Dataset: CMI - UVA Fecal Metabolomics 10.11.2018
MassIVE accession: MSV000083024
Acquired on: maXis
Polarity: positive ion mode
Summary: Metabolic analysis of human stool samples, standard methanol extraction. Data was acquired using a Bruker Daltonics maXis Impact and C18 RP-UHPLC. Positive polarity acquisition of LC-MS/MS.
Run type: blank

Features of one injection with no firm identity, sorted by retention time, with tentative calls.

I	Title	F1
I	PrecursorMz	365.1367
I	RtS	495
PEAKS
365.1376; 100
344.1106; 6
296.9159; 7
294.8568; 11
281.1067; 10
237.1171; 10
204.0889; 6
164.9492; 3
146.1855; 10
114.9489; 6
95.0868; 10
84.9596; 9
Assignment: Composition C20H22NaO5+; not identified further. This ion alone may not settle the call.

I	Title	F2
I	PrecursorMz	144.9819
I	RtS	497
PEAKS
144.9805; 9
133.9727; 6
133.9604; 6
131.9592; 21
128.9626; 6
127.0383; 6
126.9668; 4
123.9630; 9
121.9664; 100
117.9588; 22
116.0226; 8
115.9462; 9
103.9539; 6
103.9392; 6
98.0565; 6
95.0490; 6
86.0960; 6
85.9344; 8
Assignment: Likely inorganic or metal-containing ion. (p = 0.80)

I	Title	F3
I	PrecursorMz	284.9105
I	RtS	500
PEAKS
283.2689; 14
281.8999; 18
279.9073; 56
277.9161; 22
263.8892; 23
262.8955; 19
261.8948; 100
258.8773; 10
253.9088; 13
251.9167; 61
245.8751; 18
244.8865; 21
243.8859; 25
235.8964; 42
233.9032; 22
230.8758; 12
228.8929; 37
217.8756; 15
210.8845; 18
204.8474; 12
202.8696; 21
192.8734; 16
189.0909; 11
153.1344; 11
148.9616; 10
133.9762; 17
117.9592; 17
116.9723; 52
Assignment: Likely inorganic or metal-containing ion. A better scan would help confirm this. (p = 0.53)

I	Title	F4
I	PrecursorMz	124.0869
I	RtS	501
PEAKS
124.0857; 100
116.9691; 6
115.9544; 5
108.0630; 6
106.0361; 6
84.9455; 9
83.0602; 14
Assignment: Ion formula probably C6H10N3+.

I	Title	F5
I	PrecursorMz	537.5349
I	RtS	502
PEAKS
537.5359; 17 C34H69N2O2+ (precursor)
535.2905; 4
519.5081; 7
497.2825; 8
484.2727; 4
445.7665; 4
307.1304; 4
300.3187; 7
299.3055; 50 C18H39N2O+
284.2796; 7
283.2863; 14
282.2791; 100 C18H36NO+
281.2914; 37
253.2637; 6 C16H33N2+
Assignment: C34H69N2O2+; most likely C34H68N2O2 as [M+H]+. No structure assigned. A better scan would help confirm this. (p = 0.76).
Structure candidates for C34H68N2O2 [M+H]+, most likely first: N-[2-(hexadecanoylamino)ethyl]hexadecanamide, CCCCCCCCCCCCCCCC(=O)NCCNC(=O)CCCCCCCCCCCCCCC (0.28) | 2-hexyl-N-[2-(2-hexyldecanoylamino)ethyl]decanamide, CCCCCCCCC(CCCCCC)C(=O)NCCNC(=O)C(CCCCCC)CCCCCCCC (0.03) | none of these (0.69)

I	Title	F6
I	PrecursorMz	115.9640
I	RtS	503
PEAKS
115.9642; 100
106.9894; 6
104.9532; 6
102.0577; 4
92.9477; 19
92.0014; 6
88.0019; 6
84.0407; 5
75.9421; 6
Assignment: Likely inorganic or metal-containing ion. A better scan would help confirm this. (p = 0.73)

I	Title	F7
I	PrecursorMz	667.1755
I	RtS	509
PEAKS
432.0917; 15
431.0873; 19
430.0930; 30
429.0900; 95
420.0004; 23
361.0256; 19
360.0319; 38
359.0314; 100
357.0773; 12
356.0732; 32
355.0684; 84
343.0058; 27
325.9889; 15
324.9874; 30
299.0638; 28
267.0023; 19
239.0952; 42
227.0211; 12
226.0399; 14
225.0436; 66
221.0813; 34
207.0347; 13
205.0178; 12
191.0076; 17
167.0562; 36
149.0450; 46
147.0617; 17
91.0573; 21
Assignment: Likely siloxane background ion. (p = 0.95)

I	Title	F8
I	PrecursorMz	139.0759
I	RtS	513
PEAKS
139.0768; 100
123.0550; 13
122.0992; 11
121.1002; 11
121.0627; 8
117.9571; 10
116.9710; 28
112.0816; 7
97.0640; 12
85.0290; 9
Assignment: C8H11O2+; most likely C8H10O2 as [M+H]+. No structure assigned.

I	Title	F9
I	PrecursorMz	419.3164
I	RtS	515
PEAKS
197.0844; 6
168.0404; 5
167.0334; 11 C8H7O4+
150.0272; 17
149.0236; 100 C8H5O3+
127.1491; 29 C9H19+
108.0572; 4
85.1011; 31 C6H13+
Assignment: C26H43O4+; most likely C26H42O4 as [M+H]+. No structure assigned. (p = 0.81)

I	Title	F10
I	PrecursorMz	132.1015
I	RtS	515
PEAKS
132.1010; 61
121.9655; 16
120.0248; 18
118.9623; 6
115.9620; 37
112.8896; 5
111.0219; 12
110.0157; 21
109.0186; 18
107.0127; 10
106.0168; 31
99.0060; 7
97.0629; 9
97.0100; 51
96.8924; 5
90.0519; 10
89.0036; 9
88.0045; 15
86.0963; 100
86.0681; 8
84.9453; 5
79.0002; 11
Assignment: Tentatively Leucine, CC(C)CC(N)C(=O)O or a related isomer (C6H13NO2, [M+H]+). Some main peaks are unassigned, so the spectrum may be mixed.

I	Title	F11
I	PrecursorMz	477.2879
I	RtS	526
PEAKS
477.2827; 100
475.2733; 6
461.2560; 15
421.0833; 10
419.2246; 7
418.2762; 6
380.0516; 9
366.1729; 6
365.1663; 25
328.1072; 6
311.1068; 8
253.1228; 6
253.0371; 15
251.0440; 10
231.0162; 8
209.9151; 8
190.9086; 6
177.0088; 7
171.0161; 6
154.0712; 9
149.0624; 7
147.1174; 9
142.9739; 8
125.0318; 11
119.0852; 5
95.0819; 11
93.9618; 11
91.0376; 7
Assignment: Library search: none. No confident formula. Low-mass fragments fit 147.1174 C11H15+, 119.0852 C9H11+.

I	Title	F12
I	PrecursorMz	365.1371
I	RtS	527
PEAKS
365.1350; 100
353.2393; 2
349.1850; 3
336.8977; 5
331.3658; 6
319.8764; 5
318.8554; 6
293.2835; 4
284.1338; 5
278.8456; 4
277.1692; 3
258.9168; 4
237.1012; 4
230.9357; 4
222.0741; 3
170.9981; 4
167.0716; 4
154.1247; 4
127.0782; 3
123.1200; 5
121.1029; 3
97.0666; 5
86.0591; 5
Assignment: Ion formula probably C20H22NaO5+. A better scan would help confirm this.

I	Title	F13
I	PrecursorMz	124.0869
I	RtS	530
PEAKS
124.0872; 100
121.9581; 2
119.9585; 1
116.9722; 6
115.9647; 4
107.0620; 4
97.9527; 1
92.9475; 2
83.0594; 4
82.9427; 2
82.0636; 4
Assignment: Composition C6H10N3+; not identified further. A better scan would help confirm this.

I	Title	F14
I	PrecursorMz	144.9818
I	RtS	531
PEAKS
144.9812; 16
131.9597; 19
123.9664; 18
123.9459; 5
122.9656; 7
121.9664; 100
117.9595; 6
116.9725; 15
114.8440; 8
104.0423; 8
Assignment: Likely inorganic or metal-containing ion. (p = 0.80)

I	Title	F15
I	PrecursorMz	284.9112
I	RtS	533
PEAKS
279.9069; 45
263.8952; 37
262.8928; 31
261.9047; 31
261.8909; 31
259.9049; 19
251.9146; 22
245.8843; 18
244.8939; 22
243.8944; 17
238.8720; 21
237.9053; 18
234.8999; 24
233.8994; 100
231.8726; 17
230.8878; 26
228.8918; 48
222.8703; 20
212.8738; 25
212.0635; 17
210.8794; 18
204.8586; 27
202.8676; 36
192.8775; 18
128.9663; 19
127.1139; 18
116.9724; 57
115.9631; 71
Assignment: Likely inorganic or metal-containing ion. A better scan would help confirm this. (p = 0.76)

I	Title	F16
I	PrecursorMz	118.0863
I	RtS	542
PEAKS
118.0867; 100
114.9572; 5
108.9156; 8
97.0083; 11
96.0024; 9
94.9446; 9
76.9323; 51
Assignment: Ion formula probably C5H12NO2+. A better scan would help confirm this.

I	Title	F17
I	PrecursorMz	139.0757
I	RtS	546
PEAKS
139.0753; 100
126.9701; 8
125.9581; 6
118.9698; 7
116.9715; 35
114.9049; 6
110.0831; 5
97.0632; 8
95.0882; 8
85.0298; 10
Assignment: Ion formula probably C8H11O2+.

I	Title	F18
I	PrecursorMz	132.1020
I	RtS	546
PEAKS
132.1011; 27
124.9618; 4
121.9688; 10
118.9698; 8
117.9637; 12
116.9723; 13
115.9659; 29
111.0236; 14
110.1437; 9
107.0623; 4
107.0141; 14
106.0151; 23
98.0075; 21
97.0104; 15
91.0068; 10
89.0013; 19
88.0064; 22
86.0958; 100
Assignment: Composition C6H14NO2+; not identified further. A better scan would help confirm this. Some main peaks are unassigned, so the spectrum may be mixed.

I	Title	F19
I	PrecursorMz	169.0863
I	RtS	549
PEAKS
169.0854; 100 C9H13O3+ (precursor)
153.0851; 12
140.1050; 10
138.9793; 10
128.1444; 12
127.0596; 8
125.0626; 13
124.0872; 18
123.0810; 48 C8H11O+
111.0815; 17 C7H11O+
111.0436; 48 C6H7O2+
110.0696; 13
109.1049; 17
109.0651; 36 C7H9O+
107.0834; 15
94.0242; 12
83.0515; 18
Assignment: C9H13O3+; most likely C9H12O3 as [M+H]+. No structure assigned. (p = 0.88).
Structure candidates for C9H12O3 [M+H]+, most likely first: 3-methyl-2-(3-oxobutyl)-2H-furan-5-one, CC(=O)CCC1OC(=O)C=C1C (0.17) | 2,2,5-trimethyl-3a,6a-dihydrocyclopenta[d][1,3]dioxol-4-one, CC1=CC2OC(C)(C)OC2C1=O (0.06) | 2-(3-oxobutyl)cyclopentane-1,3-dione, CC(=O)CCC1C(=O)CCC1=O (0.06) | none of these (0.71)
